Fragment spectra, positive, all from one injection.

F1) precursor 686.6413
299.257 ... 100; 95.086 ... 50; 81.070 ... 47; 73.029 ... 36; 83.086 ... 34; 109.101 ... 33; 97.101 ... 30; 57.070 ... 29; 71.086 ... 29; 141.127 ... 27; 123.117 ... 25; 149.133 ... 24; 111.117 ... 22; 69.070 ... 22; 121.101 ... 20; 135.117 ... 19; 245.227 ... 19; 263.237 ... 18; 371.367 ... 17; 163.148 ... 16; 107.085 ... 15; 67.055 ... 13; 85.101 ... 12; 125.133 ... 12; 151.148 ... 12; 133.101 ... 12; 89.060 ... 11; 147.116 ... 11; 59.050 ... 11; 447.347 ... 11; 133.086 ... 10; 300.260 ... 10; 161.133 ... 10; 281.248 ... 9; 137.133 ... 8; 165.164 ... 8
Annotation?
C45H84NO3+; most likely C45H80O3 as [M+NH4]+. No structure assigned. Class: Steroids and steroid derivatives. Estimated probability 0.75. Eluted at 380 s.
Peak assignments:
- 57.070 C4H9+
- 59.050 C3H7O+
- 67.055 C5H7+
- 69.070 C5H9+
- 71.086 C5H11+
- 73.029 C3H5O2+
- 81.070 C6H9+
- 83.086 C6H11+
- 85.101 C6H13+
- 95.086 C7H11+
- 97.101 C7H13+
- 107.085 C8H11+
- 109.101 C8H13+
- 111.117 C8H15+
- 123.117 C9H15+
- 125.133 C9H17+
- 135.117 C10H15+
- 137.133 C10H17+
- 141.127 C9H17O+
- 147.116 C11H15+
- 149.133 C11H17+
- 151.148 C11H19+
- 161.133 C12H17+
- 163.148 C12H19+
- 165.164 C12H21+
- 245.227 C18H29+
- 263.237 C18H31O+
- 281.248 C18H33O2+
- 299.257 C18H35O3+
- 371.367 C27H47+

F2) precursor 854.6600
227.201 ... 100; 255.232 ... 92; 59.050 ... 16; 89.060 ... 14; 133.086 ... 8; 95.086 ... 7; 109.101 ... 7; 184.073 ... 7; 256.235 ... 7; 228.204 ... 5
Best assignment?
Low-mass fragments fit 109.101 C8H13+, 95.086 C7H11+, 89.060 C4H9O2+, 59.050 C3H7O+. Eluted at 395 s.

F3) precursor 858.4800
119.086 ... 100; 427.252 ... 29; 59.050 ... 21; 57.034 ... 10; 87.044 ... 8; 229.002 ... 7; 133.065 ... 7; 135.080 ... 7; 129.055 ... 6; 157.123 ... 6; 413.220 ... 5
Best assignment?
Low-mass fragments fit 157.123 C9H17O2+, 129.055 C6H9O3+, 119.086 C9H11+, 87.044 C4H7O2+, 59.050 C3H7O+, 57.034 C3H5O+. Eluted at 417 s.

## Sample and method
Source: Homo sapiens
Instrument: Q Exactive
Extract: ethanol-water (9:1)
Clinical group: healthy
Method: C18 positive ESI, Q Exactive
Material: vagina
Title: Amerindians UrbanizationGradient
